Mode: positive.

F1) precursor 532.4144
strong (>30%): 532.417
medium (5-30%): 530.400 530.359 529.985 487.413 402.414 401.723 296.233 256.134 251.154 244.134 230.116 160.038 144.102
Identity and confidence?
No confident formula. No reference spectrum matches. Retention 406 s.

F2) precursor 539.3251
strong (>30%): 498.280 497.278 [C28H43NaO4P+ (C3H6 lost)]
medium (5-30%): 539.324 [C31H49NaO4P+ precursor] 499.283 442.212 441.216 [C24H35NaO4P+ (C7H14 lost)] 308.116 282.280 281.296 264.268
weak (<5%): 309.112 299.303 283.279 252.277
Annotation?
Ion formula probably C31H49NaO4P+. Another ion of the same compound would help confirm this. Retention 440 s.

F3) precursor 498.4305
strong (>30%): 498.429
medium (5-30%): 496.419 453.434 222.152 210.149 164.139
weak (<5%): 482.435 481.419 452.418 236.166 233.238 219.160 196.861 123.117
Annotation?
Low-mass fragments fit 164.139 C6H18N3O2+, 123.117 C9H15+. No confident formula. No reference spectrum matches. Retention 420 s.

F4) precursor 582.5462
strong (>30%): 264.270 [C18H34N+]
medium (5-30%): 529.523 [C33H69O4+ (C3H3N lost)] 497.282 474.314 418.258 311.309 299.306 283.275 282.279 [C18H36NO+] 265.273 253.275 252.269 [C17H34N+] 169.127 99.101
What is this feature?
C36H72NO4+; most likely C36H71NO4 as [M+H]+. No structure assigned. Likely class: Sphingolipids. Retention 442 s.

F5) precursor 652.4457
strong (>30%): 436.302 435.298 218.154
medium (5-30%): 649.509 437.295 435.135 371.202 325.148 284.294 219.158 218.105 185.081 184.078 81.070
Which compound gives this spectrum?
Ranked ion formulas (unconfirmed): C33H66NO9S+, score 0.23. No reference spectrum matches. Retention 419 s.

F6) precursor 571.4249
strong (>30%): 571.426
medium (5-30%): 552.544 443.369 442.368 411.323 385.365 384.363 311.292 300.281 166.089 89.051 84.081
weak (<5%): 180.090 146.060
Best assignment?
Low-mass fragments fit 84.081 C5H10N+. Commonly read as 84.081 (lysine or pipecolate immonium), though other structures fit. No confident formula. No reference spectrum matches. Retention 395 s.

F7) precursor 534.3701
strong (>30%): 363.172 [C20H28O4P+] 307.109 [C16H20O4P+]
medium (5-30%): 532.414 476.303 475.296 [C28H44O4P+ (C3H9N lost)] 419.236 [C24H36O4P+] 364.178 308.114 282.278 [C18H36NO+] 256.138 251.048 244.134
weak (<5%): 420.232 [C23H35NO4P+] 381.186
What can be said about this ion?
C31H53NO4P+; most likely C31H49O4P as [M+NH4]+. No structure assigned. Retention 440 s.
Ranked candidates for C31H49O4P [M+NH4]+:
0.09 CC(C)OP(=O)(Oc1ccc(C(C)(C)C)cc1C(C)(C)C)Oc1ccc(C(C)(C)C)cc1C(C)(C)C (in silico)
0.07 CCCOP(=O)(Oc1ccc(C(C)(C)C)cc1C(C)(C)C)Oc1ccc(C(C)(C)C)cc1C(C)(C)C (in silico)
0.84 none of these

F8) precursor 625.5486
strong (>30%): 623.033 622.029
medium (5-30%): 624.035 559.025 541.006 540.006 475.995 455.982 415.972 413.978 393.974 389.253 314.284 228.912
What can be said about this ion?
Ion formula C37H73N2O5+; adduct and structure open. Much of the strong signal is not assigned to this ion. Retention 419 s.

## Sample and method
Source: Mus musculus
Instrument: impact
Study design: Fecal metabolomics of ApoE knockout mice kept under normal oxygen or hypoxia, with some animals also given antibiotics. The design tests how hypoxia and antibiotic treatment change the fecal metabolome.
Material: feces
Genotype: ApoE knockout
Project: ApoE-Knockout Mice Hypoxia Antibiotics
